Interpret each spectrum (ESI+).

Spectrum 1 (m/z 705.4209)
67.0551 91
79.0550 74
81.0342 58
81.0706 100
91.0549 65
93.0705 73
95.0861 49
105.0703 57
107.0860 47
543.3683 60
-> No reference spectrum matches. Formula: undetermined. Neutral losses: C6H10O5 to 543.3683. By mass alone: 107.0860 C8H11+, 105.0703 C8H9+. Collision energy 27.5.

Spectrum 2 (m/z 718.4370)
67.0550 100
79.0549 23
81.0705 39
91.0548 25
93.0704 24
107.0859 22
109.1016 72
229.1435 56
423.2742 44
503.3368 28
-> Ion C36H64NO13+, likely [M+NH4]+ of C36H60O13; structure open. Confidence 0.77. Collision energy 27.5.
Assigned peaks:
m/z 423.2742 C24H39O6+
m/z 229.1435 C12H21O4+
m/z 109.1016 C8H13+
m/z 107.0859 C8H11+
m/z 93.0704 C7H9+
m/z 91.0548 C7H7+
m/z 81.0705 C6H9+
m/z 79.0549 C6H7+
m/z 67.0550 C5H7+

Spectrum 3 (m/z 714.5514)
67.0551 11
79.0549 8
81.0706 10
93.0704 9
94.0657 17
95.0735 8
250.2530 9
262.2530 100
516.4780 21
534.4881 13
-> A weak lead: HexCer 34:2;O3, C40H75NO9, [M+H]+. Confidence 0.61. Collision energy 27.5.
Assigned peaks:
m/z 534.4881 C34H64NO3+
m/z 516.4780 C34H62NO2+
m/z 262.2530 C18H32N+
m/z 250.2530 C17H32N+
m/z 94.0657 C6H8N+
m/z 93.0704 C7H9+
m/z 81.0706 C6H9+
m/z 79.0549 C6H7+
m/z 67.0551 C5H7+

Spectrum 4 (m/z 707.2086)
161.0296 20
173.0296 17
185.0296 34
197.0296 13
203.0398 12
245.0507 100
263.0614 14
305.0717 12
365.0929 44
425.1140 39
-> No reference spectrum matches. Ranked ion formulas (unconfirmed): C35H35N2O14+ 0.13. Collision energy 27.5.

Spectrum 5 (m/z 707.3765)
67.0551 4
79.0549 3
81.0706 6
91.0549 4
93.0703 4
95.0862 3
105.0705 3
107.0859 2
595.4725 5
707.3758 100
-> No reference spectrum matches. Formula: undetermined. By mass alone: 107.0859 C8H11+, 93.0703 C7H9+. Collision energy 27.5.

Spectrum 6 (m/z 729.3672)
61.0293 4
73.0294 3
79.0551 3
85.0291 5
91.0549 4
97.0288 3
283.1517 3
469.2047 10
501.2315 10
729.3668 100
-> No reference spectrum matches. Formula: undetermined. By mass alone: 97.0288 C5H5O2+. Collision energy 27.5.

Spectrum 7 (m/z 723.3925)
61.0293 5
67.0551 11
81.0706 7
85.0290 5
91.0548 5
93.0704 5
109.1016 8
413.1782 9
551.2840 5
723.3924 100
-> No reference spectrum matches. Formula: undetermined. By mass alone: 109.1016 C8H13+, 93.0704 C7H9+, 91.0548 C7H7+, 85.0290 C4H5O2+. Collision energy 27.5.

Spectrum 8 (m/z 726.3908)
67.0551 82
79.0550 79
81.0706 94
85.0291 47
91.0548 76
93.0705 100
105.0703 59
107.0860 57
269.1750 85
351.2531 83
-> Best ion formula, uncertain: C33H60NO16+. Confidence 0.56. Collision energy 27.5.
Assigned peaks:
m/z 351.2531 C21H35O4+
m/z 269.1750 C15H25O4+
m/z 107.0860 C8H11+
m/z 105.0703 C8H9+
m/z 93.0705 C7H9+
m/z 91.0548 C7H7+
m/z 85.0291 C4H5O2+
m/z 81.0706 C6H9+
m/z 79.0550 C6H7+
m/z 67.0551 C5H7+

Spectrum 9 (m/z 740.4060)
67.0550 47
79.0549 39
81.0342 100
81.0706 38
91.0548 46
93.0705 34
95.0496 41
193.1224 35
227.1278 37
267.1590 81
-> Best ion formula, uncertain: C34H62NO16+. Confidence 0.56. Collision energy 27.5.
Assigned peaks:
m/z 267.1590 C15H23O4+
m/z 227.1278 C12H19O4+
m/z 193.1224 C12H17O2+
m/z 95.0496 C6H7O+
m/z 93.0705 C7H9+
m/z 91.0548 C7H7+
m/z 81.0706 C6H9+
m/z 81.0342 C5H5O+
m/z 79.0549 C6H7+
m/z 67.0550 C5H7+

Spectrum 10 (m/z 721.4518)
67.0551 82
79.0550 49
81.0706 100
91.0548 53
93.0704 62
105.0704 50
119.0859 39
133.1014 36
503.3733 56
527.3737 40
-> Best ion formula, uncertain: C40H65O11+. Confidence 0.56. Collision energy 27.5.
Assigned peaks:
m/z 527.3737 C33H51O5+
m/z 503.3733 C31H51O5+
m/z 133.1014 C10H13+
m/z 119.0859 C9H11+
m/z 105.0704 C8H9+
m/z 93.0704 C7H9+
m/z 91.0548 C7H7+
m/z 81.0706 C6H9+
m/z 79.0550 C6H7+
m/z 67.0551 C5H7+

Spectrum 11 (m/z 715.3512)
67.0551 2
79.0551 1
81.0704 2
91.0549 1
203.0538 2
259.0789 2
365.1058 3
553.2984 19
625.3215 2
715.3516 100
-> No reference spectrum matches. Formula: undetermined. Neutral losses: C6H10O5 to 553.2984. By mass alone: 81.0704 C6H9+. Collision energy 27.5.

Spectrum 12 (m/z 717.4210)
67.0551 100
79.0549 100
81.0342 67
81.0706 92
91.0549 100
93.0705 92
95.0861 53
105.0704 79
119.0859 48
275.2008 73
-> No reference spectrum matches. Formula: undetermined. By mass alone: 119.0859 C9H11+, 105.0704 C8H9+, 95.0861 C7H11+. Collision energy 27.5.

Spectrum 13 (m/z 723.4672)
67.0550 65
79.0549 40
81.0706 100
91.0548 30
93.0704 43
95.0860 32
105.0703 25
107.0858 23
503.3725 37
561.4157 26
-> Best ion formula, uncertain: C40H67O11+. Confidence 0.56. Collision energy 27.5.
Assigned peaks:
m/z 561.4157 C34H57O6+
m/z 503.3725 C31H51O5+
m/z 107.0858 C8H11+
m/z 105.0703 C8H9+
m/z 95.0860 C7H11+
m/z 93.0704 C7H9+
m/z 91.0548 C7H7+
m/z 81.0706 C6H9+
m/z 79.0549 C6H7+
m/z 67.0550 C5H7+

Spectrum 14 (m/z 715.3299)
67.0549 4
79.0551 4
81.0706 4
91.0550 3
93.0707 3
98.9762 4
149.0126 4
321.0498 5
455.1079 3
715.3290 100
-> Best ion formula, uncertain: C36H52NaO13+. Class: Steroids and steroid derivatives. Confidence 0.81. Collision energy 27.5.
Assigned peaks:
m/z 715.3290 precursor
m/z 93.0707 C7H9+
m/z 91.0550 C7H7+
m/z 81.0706 C6H9+
m/z 79.0551 C6H7+
m/z 67.0549 C5H7+

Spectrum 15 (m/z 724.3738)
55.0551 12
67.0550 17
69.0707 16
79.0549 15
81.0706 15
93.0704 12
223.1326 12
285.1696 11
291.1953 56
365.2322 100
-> Ion C33H58NO16+, likely [M+NH4]+ of C33H54O16; structure open. Confidence 0.77. Collision energy 27.5.
Assigned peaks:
m/z 365.2322 C21H33O5+
m/z 291.1953 C18H27O3+
m/z 285.1696 C15H25O5+
m/z 223.1326 C13H19O3+
m/z 93.0704 C7H9+
m/z 81.0706 C6H9+
m/z 79.0549 C6H7+
m/z 69.0707 C5H9+
m/z 67.0550 C5H7+
m/z 55.0551 C4H7+

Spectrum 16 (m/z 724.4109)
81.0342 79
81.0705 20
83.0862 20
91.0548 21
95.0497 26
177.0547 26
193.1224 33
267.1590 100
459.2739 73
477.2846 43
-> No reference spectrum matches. Formula: undetermined. By mass alone: 95.0497 C6H7O+, 91.0548 C7H7+. Collision energy 27.5.

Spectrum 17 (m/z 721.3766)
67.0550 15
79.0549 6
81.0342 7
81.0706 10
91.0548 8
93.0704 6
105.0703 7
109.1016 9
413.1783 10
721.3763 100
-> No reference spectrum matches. Formula: undetermined. By mass alone: 109.1016 C8H13+, 105.0703 C8H9+, 93.0704 C7H9+, 91.0548 C7H7+. Collision energy 27.5.

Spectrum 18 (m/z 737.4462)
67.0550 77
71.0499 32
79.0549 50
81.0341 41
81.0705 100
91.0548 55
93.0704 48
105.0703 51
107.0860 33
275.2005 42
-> Ion C40H65O12+, likely [M+H]+ of C40H64O12; structure open. Confidence 0.77. Collision energy 27.5.
Assigned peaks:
m/z 275.2005 C18H27O2+
m/z 107.0860 C8H11+
m/z 105.0703 C8H9+
m/z 93.0704 C7H9+
m/z 91.0548 C7H7+
m/z 81.0705 C6H9+
m/z 81.0341 C5H5O+
m/z 79.0549 C6H7+
m/z 71.0499 C4H7O+
m/z 67.0550 C5H7+

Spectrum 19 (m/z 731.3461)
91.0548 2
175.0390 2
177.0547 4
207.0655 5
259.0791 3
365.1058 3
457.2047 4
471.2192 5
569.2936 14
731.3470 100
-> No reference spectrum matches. Ranked ion formulas (unconfirmed): C33H56NaO16+ 0.34. Neutral losses: C6H10O5 to 569.2936. By mass alone: 91.0548 C7H7+. Collision energy 27.5.

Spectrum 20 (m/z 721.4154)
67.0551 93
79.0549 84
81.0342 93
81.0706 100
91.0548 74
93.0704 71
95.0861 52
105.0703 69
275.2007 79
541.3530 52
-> Best ion formula, uncertain: C39H61O12+. Confidence 0.81. Collision energy 27.5.
Assigned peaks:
m/z 541.3530 C33H49O6+
m/z 275.2007 C18H27O2+
m/z 105.0703 C8H9+
m/z 95.0861 C7H11+
m/z 93.0704 C7H9+
m/z 91.0548 C7H7+
m/z 81.0706 C6H9+
m/z 81.0342 C5H5O+
m/z 79.0549 C6H7+
m/z 67.0551 C5H7+

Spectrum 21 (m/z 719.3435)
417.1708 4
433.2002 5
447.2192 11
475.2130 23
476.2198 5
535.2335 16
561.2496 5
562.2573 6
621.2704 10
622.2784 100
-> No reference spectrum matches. Formula: undetermined. Collision energy 27.5.

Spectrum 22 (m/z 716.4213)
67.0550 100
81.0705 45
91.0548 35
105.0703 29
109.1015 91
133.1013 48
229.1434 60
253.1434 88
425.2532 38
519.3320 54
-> Best ion formula, uncertain: C36H62NO13+. Confidence 0.63. Collision energy 27.5.
Assigned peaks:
m/z 519.3320 C30H47O7+
m/z 425.2532 C23H37O7+
m/z 253.1434 C14H21O4+
m/z 229.1434 C12H21O4+
m/z 133.1013 C10H13+
m/z 109.1015 C8H13+
m/z 105.0703 C8H9+
m/z 91.0548 C7H7+
m/z 81.0705 C6H9+
m/z 67.0550 C5H7+

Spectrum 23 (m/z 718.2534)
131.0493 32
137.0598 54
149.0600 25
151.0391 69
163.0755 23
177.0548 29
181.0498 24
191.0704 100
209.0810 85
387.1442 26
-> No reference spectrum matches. Ranked ion formulas (unconfirmed): C31H44NO18+ 0.28. By mass alone: 137.0598 C8H9O2+. Collision energy 27.5.

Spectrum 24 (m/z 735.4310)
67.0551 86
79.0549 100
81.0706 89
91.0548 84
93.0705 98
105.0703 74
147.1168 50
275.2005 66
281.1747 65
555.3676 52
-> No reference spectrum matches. Formula: undetermined. Neutral losses: C6H12O6 to 555.3676. By mass alone: 147.1168 C11H15+, 105.0703 C8H9+, 93.0705 C7H9+, 91.0548 C7H7+. Collision energy 27.5.

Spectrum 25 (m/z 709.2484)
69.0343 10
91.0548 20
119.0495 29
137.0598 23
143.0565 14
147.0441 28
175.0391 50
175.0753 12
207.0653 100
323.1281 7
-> Best ion formula, uncertain: C37H41O14+. Confidence 0.78. Collision energy 27.5.
Assigned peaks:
m/z 323.1281 C20H19O4+
m/z 207.0653 C11H11O4+
m/z 175.0753 C11H11O2+
m/z 175.0391 C10H7O3+
m/z 147.0441 C9H7O2+
m/z 137.0598 C8H9O2+
m/z 119.0495 C8H7O+
m/z 91.0548 C7H7+
m/z 69.0343 C4H5O+

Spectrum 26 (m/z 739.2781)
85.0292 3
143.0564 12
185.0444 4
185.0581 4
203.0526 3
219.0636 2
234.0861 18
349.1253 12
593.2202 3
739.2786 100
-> Best ion formula, uncertain: C33H48NaO17+. Confidence 0.59. Collision energy 27.5.
Assigned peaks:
m/z 739.2786 precursor
m/z 593.2202 C27H38NaO13+
m/z 349.1253 C16H22NaO7+
m/z 234.0861 C11H15NaO4+•
m/z 219.0636 C10H12NaO4+
m/z 203.0526 C6H12NaO6+
m/z 185.0581 C10H10NaO2+
m/z 185.0444 C8H9O5+
m/z 85.0292 C4H5O2+

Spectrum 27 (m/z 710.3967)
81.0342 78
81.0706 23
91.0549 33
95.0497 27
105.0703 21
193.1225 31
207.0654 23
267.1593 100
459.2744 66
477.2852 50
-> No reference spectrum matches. Formula: undetermined. By mass alone: 105.0703 C8H9+, 95.0497 C6H7O+. Collision energy 27.5.

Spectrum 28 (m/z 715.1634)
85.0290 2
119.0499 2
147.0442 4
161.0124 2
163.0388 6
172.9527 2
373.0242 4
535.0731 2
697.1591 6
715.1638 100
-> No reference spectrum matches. Formula: undetermined. By mass alone: 85.0290 C4H5O2+. Collision energy 27.5.

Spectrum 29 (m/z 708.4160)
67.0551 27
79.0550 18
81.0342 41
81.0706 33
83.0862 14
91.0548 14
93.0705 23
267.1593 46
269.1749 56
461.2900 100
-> Best ion formula, uncertain: C34H62NO14+. Confidence 0.77. Collision energy 27.5.
Assigned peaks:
m/z 269.1749 C15H25O4+
m/z 267.1593 C15H23O4+
m/z 93.0705 C7H9+
m/z 91.0548 C7H7+
m/z 83.0862 C6H11+
m/z 81.0706 C6H9+
m/z 81.0342 C5H5O+
m/z 79.0550 C6H7+
m/z 67.0551 C5H7+

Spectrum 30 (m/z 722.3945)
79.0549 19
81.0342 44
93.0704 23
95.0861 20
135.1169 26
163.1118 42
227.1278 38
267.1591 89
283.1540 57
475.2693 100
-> Best ion formula, uncertain: C34H60NO15+. Confidence 0.63. Collision energy 27.5.
Assigned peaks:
m/z 283.1540 C15H23O5+
m/z 267.1591 C15H23O4+
m/z 227.1278 C12H19O4+
m/z 163.1118 C11H15O+
m/z 135.1169 C10H15+
m/z 95.0861 C7H11+
m/z 93.0704 C7H9+
m/z 81.0342 C5H5O+
m/z 79.0549 C6H7+

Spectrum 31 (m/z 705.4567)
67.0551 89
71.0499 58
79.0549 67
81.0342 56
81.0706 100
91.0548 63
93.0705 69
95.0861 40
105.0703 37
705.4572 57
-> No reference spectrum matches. Formula: undetermined. By mass alone: 105.0703 C8H9+, 95.0861 C7H11+, 93.0705 C7H9+, 91.0548 C7H7+. Collision energy 27.5.

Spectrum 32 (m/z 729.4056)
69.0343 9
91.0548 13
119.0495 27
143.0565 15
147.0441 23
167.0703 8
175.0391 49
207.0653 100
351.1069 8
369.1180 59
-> Best ion formula, uncertain: C37H61O14+. Confidence 0.57. Collision energy 27.5.
Assigned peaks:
m/z 369.1180 C17H21O9+
m/z 351.1069 C17H19O8+
m/z 207.0653 C11H11O4+
m/z 175.0391 C10H7O3+
m/z 167.0703 C9H11O3+
m/z 147.0441 C9H7O2+
m/z 119.0495 C8H7O+
m/z 91.0548 C7H7+
m/z 69.0343 C4H5O+

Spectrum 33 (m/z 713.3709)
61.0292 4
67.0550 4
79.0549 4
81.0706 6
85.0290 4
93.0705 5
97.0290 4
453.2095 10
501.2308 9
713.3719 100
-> Best ion formula, uncertain: C34H58NaO14+. Confidence 0.63. Collision energy 27.5.
Assigned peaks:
m/z 713.3719 precursor
m/z 501.2308 C22H38NaO11+
m/z 453.2095 C21H34NaO9+
m/z 97.0290 C5H5O2+
m/z 93.0705 C7H9+
m/z 85.0290 C4H5O2+
m/z 81.0706 C6H9+
m/z 79.0549 C6H7+
m/z 67.0550 C5H7+
m/z 61.0292 C2H5O2+

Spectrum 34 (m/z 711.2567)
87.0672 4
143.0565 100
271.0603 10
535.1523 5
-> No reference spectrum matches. Ranked ion formulas (unconfirmed): C27H43N4O18+ 0.52. Top candidate: [M+H]+ of C27H42N4O18. Under C27H43N4O18+: assigned ions: 271.0603 C15H11O5+, 143.0565 C4H7N4O2+. Collision energy 27.5.

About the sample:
Organism listed for the study: Wisteria sinensis
MS platform: Q Exactive
Data set: Reference metabolome of Wisteria sinensis, several tissues, redundant spectra removed
